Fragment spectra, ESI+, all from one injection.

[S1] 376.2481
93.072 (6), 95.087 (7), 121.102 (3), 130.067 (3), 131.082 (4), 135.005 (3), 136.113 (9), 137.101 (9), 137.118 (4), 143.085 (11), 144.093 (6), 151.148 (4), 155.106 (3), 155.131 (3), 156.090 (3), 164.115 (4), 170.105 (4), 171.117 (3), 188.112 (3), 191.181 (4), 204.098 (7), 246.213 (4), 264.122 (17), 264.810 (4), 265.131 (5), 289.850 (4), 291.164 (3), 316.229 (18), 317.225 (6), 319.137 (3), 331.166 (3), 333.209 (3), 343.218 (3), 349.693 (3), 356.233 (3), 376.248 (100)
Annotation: Best ion formula, uncertain: C22H34NO4+. Retention time: 7.7 min.
Peak formulas, by exact mass: 93.072 C7H9+ | 95.087 C7H11+ | 121.102 C9H13+ | 130.067 C9H8N+ | 136.113 C9H14N+ | 143.085 C11H11+ | 151.148 C11H19+ | 155.106 C9H15O2+ | 171.117 C13H15+ | 191.181 C14H23+ | 264.122 C14H18NO4+ | 316.229 C20H30NO2+ loss of C2H4O2 | 333.209 C20H29O4+ loss of C2H5N | 376.248 precursor

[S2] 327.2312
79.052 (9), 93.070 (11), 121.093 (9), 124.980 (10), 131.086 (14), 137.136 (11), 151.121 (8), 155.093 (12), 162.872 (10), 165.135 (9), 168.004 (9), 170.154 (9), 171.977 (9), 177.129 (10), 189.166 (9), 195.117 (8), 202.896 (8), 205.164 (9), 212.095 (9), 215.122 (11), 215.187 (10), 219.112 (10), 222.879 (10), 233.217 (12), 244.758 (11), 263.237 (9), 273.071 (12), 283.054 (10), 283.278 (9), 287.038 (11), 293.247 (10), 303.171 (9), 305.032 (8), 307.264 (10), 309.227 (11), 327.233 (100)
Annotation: Best ion formula, uncertain: C22H31O2+. Retention time: 7.7 min.

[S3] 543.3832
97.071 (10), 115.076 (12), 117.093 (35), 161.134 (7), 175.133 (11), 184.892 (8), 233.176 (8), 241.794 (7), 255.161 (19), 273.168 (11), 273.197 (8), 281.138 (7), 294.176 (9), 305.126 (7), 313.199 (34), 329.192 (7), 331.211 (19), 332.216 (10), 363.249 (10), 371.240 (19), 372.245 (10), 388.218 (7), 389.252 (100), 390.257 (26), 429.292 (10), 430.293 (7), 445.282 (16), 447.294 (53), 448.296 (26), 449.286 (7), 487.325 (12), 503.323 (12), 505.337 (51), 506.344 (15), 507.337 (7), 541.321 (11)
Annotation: Losses from the precursor: C4H8 to 487.325. Low-mass fragments fit 117.093 C6H13O2+. Retention time: 7.8 min.

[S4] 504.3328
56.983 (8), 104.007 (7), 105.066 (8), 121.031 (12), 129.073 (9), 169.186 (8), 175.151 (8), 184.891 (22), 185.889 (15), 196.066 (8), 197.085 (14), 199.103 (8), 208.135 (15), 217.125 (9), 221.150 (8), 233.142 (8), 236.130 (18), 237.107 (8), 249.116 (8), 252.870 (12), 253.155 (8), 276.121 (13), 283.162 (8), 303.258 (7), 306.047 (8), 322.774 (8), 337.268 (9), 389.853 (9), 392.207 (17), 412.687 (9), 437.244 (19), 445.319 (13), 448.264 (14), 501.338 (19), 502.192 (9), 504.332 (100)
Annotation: Best ion formula, uncertain: C27H47NNaO6+. A better scan would help confirm this. Retention time: 8.4 min.

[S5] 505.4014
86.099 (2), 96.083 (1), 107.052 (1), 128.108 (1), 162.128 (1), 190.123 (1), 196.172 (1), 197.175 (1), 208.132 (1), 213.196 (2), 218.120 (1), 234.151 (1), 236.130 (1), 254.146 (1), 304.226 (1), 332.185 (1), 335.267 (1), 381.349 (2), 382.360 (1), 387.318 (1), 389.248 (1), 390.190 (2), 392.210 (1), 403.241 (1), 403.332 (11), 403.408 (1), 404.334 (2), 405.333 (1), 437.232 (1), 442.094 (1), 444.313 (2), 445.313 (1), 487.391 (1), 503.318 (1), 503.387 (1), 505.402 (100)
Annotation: Formula candidates: C30H53N2O4+ 0.50. Retention time: 8.5 min.

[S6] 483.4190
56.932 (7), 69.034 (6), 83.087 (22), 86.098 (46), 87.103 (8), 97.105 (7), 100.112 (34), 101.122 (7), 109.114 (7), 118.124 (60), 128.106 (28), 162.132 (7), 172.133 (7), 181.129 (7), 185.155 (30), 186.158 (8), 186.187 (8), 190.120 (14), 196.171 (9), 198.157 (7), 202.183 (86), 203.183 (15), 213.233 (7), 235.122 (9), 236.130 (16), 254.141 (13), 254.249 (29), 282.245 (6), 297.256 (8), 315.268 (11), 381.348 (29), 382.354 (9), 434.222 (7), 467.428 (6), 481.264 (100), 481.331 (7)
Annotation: Low-mass fragments fit 118.124 C6H16NO+, 100.112 C6H14N+, 86.098 C5H12N+, 83.087 C6H11+. Possible markers: 86.098 (leucine or isoleucine immonium). Retention time: 8.5 min.

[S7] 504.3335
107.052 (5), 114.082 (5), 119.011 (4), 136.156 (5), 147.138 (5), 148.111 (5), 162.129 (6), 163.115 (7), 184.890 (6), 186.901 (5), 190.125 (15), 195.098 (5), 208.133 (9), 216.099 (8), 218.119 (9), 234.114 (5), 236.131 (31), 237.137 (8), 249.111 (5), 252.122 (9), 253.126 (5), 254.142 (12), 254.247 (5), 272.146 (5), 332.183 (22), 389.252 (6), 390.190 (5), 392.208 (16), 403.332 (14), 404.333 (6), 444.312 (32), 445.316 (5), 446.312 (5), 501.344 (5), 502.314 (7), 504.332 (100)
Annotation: Likely formula C27H47NO6 ([M+Na]+, ion C27H47NNaO6+). A better scan would help confirm this. Retention time: 8.5 min.
Peak formulas, by exact mass: 147.138 C8H19O2+ | 162.129 C11H16N+ | 195.098 C9H16NaO3+ | 216.099 C11H15NNaO2+ | 218.119 C13H16NO2+ | 234.114 C13H16NO3+ | 236.131 C13H18NO3+ | 254.247 C16H32NO+ | 332.183 C17H27NNaO4+ | 390.190 C19H29NNaO6+ | 392.208 C19H31NNaO6+ | 504.332 precursor

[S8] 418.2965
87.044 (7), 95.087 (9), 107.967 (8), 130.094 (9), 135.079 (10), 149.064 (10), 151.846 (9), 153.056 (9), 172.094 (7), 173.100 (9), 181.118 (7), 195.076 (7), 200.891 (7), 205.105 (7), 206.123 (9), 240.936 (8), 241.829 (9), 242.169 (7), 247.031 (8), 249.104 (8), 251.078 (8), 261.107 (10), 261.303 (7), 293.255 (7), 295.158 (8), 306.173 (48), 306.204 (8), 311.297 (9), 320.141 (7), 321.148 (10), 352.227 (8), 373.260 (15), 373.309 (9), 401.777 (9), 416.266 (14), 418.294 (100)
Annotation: Low-mass fragments fit 95.087 C7H11+, 87.044 C4H7O2+. Retention time: 8.5 min.

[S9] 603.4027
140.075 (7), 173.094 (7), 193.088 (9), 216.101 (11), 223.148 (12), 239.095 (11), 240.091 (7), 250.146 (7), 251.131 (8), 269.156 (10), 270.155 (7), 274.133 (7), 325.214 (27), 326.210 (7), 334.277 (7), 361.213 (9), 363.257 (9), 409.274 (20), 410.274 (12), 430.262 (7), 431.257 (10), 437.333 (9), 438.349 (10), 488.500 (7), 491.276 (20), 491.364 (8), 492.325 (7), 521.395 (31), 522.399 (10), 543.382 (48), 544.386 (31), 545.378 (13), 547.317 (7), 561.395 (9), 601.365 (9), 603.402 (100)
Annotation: Losses from the precursor: C2H2O to 561.395, C2H4O2 to 543.382. Retention time: 8.6 min.

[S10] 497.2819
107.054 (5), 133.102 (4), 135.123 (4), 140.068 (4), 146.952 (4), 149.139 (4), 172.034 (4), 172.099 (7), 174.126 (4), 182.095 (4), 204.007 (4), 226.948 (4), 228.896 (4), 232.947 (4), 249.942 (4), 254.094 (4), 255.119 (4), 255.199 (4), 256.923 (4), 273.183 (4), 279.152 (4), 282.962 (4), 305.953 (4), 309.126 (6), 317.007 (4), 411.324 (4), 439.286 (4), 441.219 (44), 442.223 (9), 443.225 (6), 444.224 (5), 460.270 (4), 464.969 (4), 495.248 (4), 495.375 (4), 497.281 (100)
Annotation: Likely formula C28H43O4P ([M+Na]+, ion C28H43NaO4P+). Class: Organic phosphoric acids and derivatives. Another ion of the same compound would help confirm this. Retention time: 8.7 min.
Peak formulas, by exact mass: 133.102 C10H13+ | 255.119 C20H15+ | 441.219 C24H35NaO4P+ loss of C4H8 | 497.281 precursor

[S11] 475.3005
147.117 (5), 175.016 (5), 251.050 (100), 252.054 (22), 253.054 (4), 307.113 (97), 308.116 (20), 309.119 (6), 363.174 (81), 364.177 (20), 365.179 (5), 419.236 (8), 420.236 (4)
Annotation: Likely formula C28H43O4P ([M+H]+, ion C28H44O4P+). Class: Organic phosphoric acids and derivatives. Retention time: 8.7 min.
Peak formulas, by exact mass: 147.117 C11H15+ | 307.113 C16H20O4P+ | 363.174 C20H28O4P+ | 419.236 C24H36O4P+ loss of C4H8
Chance of each structure for C28H43O4P [M+H]+: 0.30 bis(2,4-ditert-butylphenyl) hydrogen phosphate, CC(C)(C)c1ccc(OP(=O)(O)Oc2ccc(C(C)(C)C)cc2C(C)(C)C)c(C(C)(C)C)c1 | 0.07 bis(2,6-ditert-butylphenyl) hydrogen phosphate, CC(C)(C)c1cccc(C(C)(C)C)c1OP(=O)(O)Oc1c(C(C)(C)C)cccc1C(C)(C)C | 0.04 CC(C)(C)CC(C)(C)c1ccc(OP(=O)(O)Oc2ccc(C(C)(C)CC(C)(C)C)cc2)cc1 | 0.03 bis(3,5-ditert-butylphenyl) hydrogen phosphate, CC(C)(C)c1cc(OP(=O)(O)Oc2cc(C(C)(C)C)cc(C(C)(C)C)c2)cc(C(C)(C)C)c1 | 0.56 other

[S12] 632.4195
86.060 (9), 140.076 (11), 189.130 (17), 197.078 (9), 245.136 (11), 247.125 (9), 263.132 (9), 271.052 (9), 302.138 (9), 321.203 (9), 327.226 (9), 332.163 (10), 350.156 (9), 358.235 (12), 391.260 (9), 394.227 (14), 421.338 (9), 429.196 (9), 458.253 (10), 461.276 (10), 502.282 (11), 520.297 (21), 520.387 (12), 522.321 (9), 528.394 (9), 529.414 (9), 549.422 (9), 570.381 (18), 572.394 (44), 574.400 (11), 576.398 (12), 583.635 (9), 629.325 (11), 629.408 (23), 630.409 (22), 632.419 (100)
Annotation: Losses from the precursor: C2H4O2 to 572.394. Low-mass fragments fit 86.060 C4H8NO+. Retention time: 8.9 min.

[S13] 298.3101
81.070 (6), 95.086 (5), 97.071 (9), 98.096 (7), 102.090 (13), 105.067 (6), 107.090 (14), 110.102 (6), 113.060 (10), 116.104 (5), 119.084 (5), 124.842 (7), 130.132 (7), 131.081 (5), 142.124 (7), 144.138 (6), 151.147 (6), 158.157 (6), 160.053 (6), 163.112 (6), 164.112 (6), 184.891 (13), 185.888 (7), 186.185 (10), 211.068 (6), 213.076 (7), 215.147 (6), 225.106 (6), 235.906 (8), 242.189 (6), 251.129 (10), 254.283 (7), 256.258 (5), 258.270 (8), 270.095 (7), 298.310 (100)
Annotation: Best ion formula, uncertain: C19H40NO+. Retention time: 9.1 min.

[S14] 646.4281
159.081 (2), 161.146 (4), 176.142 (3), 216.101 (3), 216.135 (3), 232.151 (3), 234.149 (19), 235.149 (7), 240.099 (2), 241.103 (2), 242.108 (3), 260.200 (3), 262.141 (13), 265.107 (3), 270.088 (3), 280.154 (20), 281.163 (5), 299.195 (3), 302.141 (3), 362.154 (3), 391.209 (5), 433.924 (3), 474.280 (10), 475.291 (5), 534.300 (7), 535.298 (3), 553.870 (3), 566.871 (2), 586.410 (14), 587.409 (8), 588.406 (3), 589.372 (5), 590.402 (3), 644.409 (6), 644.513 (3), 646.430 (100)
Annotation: Best ion formula, uncertain: C35H61NNaO8+. A better scan would help confirm this. Retention time: 9.3 min.
Peak formulas, by exact mass: 159.081 C11H11O+ | 216.135 C12H19NNaO+ | 240.099 C13H15NNaO2+ | 299.195 C18H28NaO2+ | 302.141 C17H20NO4+ | 362.154 C17H25NNaO6+ | 474.280 C25H41NNaO6+ | 534.300 C27H45NNaO8+ | 589.372 C32H54NaO8+ loss of C3H7N | 646.430 precursor

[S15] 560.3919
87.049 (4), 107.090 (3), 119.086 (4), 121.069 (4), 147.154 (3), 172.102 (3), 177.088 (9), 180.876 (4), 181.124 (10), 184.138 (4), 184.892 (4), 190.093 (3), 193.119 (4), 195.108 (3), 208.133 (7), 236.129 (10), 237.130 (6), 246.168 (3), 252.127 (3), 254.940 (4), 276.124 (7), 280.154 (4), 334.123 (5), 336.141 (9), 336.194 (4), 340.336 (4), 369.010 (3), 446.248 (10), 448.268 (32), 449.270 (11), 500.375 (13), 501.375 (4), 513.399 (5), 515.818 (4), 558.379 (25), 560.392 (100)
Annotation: Best ion formula, uncertain: C31H55NNaO6+. A better scan would help confirm this. Retention time: 9.3 min.
Peak formulas, by exact mass: 119.086 C9H11+ | 177.088 C9H14NaO2+ | 181.124 C11H17O2+ | 193.119 C10H18NaO2+ | 236.129 C13H18NO3+ | 237.130 C17H17O+ | 246.168 C12H24NO4+ | 334.123 C15H21NNaO6+ | 336.141 C15H23NNaO6+ | 446.248 C23H37NNaO6+ | 448.268 C23H39NNaO6+ | 560.392 precursor

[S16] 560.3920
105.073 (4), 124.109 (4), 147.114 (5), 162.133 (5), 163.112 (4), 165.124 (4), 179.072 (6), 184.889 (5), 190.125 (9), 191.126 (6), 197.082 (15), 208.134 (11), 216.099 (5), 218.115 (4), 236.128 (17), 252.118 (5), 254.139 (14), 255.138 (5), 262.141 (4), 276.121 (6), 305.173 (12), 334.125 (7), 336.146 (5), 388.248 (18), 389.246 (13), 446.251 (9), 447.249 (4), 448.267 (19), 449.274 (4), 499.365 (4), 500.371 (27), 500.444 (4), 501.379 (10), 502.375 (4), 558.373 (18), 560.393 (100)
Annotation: Best ion formula, uncertain: C31H55NNaO6+. A better scan would help confirm this. Retention time: 9.4 min.
Peak formulas, by exact mass: 124.109 C6H15NNa+ | 163.112 C11H15O+ | 165.124 C9H18NaO+ | 179.072 C10H11O3+ | 190.125 C12H16NO+ | 191.126 C9H19O4+ | 197.082 C10H13O4+ | 208.134 C12H18NO2+ | 216.099 C11H15NNaO2+ | 218.115 C11H17NNaO2+ | 252.118 C11H19NNaO4+ | 262.141 C13H21NNaO3+ | 334.125 C15H21NNaO6+ | 336.146 C15H23NNaO6+ | 388.248 C21H35NNaO4+ | 446.251 C23H37NNaO6+ | 448.267 C23H39NNaO6+ | 500.371 C29H51NNaO4+ loss of C2H4O2 | 560.393 precursor

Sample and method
Source given for the study: environmental samples
Mass spectrometer: maXis
Preparation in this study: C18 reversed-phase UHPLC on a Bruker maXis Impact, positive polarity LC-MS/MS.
Setting: cave
Material: bacterial isolate
Project: Cave Bacteria Metabolic Profiling
MassIVE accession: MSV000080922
